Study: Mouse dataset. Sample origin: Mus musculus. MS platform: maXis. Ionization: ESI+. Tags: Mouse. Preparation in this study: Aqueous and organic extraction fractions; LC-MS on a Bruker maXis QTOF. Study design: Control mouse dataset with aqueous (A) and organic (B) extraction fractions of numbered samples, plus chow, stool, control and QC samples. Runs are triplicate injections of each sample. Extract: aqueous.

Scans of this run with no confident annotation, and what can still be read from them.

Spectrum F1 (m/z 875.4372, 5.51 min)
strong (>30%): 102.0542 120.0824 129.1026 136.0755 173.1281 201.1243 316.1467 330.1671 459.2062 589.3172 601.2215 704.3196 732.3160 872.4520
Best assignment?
Fragments with one fitting formula: 102.0542 C4H8NO2+.

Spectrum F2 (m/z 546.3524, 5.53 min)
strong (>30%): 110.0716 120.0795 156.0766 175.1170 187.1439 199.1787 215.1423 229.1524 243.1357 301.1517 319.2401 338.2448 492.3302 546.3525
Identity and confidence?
[M+H]+ of C30H47N3O6; probably His-CA, CC(CCC(=O)NC(Cc1cnc[nH]1)C(=O)O)C1CCC2C3C(O)CC4CC(O)CCC4(C)C3CC(O)C12C or a near isomer. A better scan would help confirm this. (p = 0.77).
Annotated peaks: 546.3525: C30H48N3O6+ precursor; 492.3302: C28H46NO6+; 319.2401: C24H31+; 301.1517: C14H23NO6+•; 243.1357: C14H17N3O+•; 215.1423: C15H19O+; 187.1439: C9H19N2O2+; 156.0766: C6H10N3O2+; 110.0716: C5H8N3+
Chance of each structure for C30H47N3O6 [M+H]+: His-CA, CC(CCC(=O)NC(Cc1cnc[nH]1)C(=O)O)C1CCC2C3C(O)CC4CC(O)CCC4(C)C3CC(O)C12C (29%); CC(CCC(=O)c1ncc(CC(N)C(=O)O)[nH]1)C1CCC2C3C(O)CC4CC(O)CCC4(C)C3CC(O)C12C (9%); other (62%)

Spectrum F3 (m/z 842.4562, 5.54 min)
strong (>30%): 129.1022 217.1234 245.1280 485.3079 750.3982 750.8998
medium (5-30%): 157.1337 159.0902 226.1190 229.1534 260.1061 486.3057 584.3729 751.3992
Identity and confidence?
Fragments with one fitting formula: 157.1337 C8H17N2O+.

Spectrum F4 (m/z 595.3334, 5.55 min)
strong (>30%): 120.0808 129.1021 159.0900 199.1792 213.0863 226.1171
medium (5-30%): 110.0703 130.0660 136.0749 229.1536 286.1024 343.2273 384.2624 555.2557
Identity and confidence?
Fragments with one fitting formula: 110.0703 C5H8N3+. Possible markers: 110.0703 (histidine immonium).

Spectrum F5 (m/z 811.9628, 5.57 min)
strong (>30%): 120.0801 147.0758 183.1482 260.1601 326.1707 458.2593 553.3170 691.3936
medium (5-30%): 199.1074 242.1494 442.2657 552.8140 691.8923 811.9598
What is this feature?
Fragments with one fitting formula: 147.0758 C5H11N2O3+.

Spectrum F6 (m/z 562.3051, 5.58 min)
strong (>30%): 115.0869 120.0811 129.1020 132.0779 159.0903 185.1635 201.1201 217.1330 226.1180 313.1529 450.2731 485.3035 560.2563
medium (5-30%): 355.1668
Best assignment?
Fragments with one fitting formula: 115.0869 C5H11N2O+.

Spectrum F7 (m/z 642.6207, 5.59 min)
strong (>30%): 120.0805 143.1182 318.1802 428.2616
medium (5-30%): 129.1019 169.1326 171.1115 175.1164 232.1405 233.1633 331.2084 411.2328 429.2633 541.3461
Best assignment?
Fragments with one fitting formula: 143.1182 C7H15N2O+.

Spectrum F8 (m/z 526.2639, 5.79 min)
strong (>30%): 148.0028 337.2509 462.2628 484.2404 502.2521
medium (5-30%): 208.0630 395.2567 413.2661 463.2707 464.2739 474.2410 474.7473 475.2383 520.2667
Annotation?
No annotation.

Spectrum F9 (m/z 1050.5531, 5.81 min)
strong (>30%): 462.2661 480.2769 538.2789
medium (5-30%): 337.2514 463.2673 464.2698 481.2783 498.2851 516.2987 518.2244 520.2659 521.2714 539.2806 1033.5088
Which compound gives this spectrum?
Best ion formula, uncertain: C50H84NO22+. This ion alone may not settle the call. (p = 0.71).
Annotated peaks: 518.2244: C23H36NO12+; 516.2987: C22H46NO12+; 498.2851: C29H40NO6+; 480.2769: C22H42NO10+; 462.2661: C22H40NO9+; 337.2514: C24H33O+

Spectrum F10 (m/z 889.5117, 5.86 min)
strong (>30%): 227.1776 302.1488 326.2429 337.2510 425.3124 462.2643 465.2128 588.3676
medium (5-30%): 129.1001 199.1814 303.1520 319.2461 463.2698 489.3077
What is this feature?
Tentatively CC(C)CC(N)C(=O)NC(CC(C)C)C(=O)NC(C(=O)NC(C(=O)NC(Cc1ccc(O)cc1)C(=O)N1CCCC1C(=O)NC(Cc1c[nH]c2ccccc12)C(=O)O)C(C)C)C(C)C or a related isomer (C47H68N8O9, [M+H]+). Class: Polypeptides. A better scan would help confirm this. (p = 0.61).
Annotated peaks: 337.2510: C24H33O+; 326.2429: C17H32N3O3+; 302.1488: C16H20N3O3+; 227.1776: C17H23+
Chance of each structure for C47H68N8O9 [M+H]+: CC(C)CC(N)C(=O)NC(CC(C)C)C(=O)NC(C(=O)NC(C(=O)NC(Cc1ccc(O)cc1)C(=O)N1CCCC1C(=O)NC(Cc1c[nH]c2ccccc12)C(=O)O)C(C)C)C(C)C (61%); other (39%)

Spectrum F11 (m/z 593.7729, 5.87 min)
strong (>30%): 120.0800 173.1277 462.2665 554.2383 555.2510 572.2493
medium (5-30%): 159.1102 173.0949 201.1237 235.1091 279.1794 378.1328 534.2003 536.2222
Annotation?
Unassigned.

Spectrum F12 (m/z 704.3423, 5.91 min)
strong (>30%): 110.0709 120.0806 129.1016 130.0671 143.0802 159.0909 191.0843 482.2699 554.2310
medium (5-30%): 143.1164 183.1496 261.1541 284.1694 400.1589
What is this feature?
Fragments with one fitting formula: 159.0909 C10H11N2+. Possible markers: 159.0909 (tryptophan immonium).

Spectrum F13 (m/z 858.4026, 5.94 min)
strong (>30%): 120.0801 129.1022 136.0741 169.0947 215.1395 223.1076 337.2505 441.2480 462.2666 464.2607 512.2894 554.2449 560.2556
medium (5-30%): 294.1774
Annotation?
Not annotated.

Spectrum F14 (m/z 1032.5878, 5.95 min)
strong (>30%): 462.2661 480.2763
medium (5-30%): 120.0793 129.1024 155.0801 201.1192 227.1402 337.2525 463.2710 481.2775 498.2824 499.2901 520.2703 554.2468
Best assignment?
The ion is C52H91N2O14S2+. What was isolated is the M+1 isotope of that ion. (p = 0.98)

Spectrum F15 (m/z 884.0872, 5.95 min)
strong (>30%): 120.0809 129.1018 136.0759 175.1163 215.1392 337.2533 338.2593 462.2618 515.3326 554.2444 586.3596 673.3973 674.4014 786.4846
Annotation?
Fragments with one fitting formula: 136.0759 C8H10NO+. Possible markers: 136.0759 (tyrosine immonium).
